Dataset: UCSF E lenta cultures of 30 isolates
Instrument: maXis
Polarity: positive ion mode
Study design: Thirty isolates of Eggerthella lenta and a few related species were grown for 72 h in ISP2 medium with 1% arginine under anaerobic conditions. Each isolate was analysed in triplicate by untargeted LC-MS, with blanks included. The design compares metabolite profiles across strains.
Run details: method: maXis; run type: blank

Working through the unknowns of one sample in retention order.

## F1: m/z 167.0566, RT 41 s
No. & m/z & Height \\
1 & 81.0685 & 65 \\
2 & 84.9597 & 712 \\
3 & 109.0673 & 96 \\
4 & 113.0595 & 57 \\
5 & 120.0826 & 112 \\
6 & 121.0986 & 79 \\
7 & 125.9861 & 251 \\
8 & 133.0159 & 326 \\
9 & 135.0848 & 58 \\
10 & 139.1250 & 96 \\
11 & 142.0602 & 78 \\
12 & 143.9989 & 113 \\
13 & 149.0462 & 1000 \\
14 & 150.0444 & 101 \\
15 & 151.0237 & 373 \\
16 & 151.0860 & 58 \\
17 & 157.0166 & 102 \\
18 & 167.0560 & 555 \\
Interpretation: Neutral losses: H2O to 149.0462. No formula scored well. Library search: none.

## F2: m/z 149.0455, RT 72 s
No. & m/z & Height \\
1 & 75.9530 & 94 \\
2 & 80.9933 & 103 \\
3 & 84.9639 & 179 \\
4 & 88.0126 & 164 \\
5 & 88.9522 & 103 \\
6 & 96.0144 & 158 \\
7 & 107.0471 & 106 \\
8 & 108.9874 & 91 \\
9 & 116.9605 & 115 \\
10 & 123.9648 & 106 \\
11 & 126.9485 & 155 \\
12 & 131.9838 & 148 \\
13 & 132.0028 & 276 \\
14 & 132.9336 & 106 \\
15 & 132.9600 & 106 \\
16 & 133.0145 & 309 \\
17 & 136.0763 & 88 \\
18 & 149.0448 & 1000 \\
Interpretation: No formula scored well. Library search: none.

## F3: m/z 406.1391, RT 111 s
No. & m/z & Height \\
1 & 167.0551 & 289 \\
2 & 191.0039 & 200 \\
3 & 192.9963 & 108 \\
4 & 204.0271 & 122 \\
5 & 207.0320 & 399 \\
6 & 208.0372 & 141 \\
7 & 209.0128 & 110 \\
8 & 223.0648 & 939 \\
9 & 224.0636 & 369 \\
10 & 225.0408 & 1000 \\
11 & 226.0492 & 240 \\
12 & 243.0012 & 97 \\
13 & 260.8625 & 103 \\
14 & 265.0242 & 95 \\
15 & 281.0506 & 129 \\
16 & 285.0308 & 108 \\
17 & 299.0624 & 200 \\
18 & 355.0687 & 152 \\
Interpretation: No formula scored well. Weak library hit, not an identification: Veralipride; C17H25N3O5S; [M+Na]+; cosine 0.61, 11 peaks.

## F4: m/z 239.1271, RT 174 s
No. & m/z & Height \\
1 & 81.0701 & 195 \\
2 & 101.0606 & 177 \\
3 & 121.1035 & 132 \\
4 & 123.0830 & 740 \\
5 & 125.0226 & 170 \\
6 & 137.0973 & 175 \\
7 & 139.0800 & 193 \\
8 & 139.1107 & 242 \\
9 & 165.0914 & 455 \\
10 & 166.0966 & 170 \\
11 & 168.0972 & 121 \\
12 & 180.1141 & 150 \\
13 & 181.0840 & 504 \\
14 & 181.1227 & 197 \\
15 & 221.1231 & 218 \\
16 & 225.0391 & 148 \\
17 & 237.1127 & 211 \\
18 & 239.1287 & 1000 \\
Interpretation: By mass alone: 137.0973 C9H13O+, 101.0606 C5H9O2+, 81.0701 C6H9+. No formula scored well. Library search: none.

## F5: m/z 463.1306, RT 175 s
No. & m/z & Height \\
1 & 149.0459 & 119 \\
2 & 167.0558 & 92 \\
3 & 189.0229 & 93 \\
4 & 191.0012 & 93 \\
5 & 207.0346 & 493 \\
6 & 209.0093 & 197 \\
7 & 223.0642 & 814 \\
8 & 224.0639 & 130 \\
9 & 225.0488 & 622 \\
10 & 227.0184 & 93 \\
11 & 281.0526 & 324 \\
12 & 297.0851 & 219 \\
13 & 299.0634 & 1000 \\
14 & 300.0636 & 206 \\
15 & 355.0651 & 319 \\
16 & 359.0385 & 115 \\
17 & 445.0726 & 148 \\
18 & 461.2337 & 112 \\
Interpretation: No formula scored well. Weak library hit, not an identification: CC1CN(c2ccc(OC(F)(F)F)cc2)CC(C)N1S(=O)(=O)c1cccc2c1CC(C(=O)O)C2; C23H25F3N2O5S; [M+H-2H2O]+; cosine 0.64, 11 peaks.

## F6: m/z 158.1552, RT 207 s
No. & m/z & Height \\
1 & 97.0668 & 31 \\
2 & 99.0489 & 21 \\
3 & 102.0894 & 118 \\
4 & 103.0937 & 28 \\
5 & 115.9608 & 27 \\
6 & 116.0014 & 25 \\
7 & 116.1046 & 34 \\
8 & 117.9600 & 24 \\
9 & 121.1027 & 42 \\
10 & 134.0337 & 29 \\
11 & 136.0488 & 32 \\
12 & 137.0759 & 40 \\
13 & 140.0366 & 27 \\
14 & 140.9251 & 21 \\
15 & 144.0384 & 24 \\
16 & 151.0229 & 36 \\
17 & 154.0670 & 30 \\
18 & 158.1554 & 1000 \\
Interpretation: Best ion formula, uncertain: C9H20NO+. A better scan would help confirm this.

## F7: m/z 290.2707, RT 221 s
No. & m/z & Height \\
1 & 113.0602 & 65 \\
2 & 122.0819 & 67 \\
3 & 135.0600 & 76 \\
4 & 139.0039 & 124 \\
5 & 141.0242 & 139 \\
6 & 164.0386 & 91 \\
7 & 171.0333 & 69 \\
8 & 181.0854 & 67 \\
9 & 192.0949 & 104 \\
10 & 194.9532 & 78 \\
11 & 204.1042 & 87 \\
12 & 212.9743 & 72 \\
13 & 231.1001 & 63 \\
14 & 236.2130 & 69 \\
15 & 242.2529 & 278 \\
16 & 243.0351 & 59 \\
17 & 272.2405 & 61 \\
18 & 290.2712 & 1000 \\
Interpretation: Best ion formula, uncertain: C16H36NO3+. A better scan would help confirm this.

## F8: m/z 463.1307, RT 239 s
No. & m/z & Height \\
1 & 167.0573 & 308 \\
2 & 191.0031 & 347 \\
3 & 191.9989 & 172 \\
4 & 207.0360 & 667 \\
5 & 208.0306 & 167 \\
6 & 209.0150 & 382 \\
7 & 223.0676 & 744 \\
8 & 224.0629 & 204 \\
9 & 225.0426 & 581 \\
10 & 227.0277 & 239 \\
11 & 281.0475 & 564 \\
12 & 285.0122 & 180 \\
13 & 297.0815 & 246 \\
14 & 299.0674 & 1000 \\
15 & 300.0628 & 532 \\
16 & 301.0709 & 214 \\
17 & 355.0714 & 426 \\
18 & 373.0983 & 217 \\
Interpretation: No formula scored well. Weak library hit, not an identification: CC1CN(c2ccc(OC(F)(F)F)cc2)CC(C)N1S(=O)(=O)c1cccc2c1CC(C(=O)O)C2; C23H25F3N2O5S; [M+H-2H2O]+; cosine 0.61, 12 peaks.

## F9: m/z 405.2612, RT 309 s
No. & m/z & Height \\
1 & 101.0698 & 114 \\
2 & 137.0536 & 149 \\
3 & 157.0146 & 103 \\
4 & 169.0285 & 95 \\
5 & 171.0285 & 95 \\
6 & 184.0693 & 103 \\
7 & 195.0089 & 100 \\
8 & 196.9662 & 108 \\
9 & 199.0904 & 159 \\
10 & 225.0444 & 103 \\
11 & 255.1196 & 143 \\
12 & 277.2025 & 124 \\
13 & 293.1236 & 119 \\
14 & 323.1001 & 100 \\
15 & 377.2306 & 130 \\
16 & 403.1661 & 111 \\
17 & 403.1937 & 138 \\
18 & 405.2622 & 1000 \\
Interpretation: Best ion formula, uncertain: C22H38NaO5+.

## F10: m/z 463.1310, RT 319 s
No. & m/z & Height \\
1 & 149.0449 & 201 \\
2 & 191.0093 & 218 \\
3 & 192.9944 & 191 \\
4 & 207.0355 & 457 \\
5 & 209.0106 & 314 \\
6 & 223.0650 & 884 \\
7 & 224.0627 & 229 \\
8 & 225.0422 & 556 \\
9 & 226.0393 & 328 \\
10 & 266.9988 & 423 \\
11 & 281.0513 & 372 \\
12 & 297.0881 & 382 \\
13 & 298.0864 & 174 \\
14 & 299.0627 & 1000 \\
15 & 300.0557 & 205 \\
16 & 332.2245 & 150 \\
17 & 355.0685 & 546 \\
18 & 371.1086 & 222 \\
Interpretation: No formula scored well. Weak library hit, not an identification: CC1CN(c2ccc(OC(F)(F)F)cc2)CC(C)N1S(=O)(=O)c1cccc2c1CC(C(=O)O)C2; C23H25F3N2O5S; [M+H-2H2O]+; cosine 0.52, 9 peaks.

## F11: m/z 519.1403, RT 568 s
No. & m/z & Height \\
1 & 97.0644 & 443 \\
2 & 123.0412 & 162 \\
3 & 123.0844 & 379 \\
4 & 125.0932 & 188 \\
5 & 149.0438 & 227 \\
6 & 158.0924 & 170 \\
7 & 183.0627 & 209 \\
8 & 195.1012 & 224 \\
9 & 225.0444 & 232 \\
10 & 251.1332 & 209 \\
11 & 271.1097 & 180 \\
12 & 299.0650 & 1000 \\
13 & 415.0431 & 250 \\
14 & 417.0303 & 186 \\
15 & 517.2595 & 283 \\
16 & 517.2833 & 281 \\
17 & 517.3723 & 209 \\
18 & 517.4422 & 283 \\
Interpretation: Reads as siloxane background ion. A better scan would help confirm this.
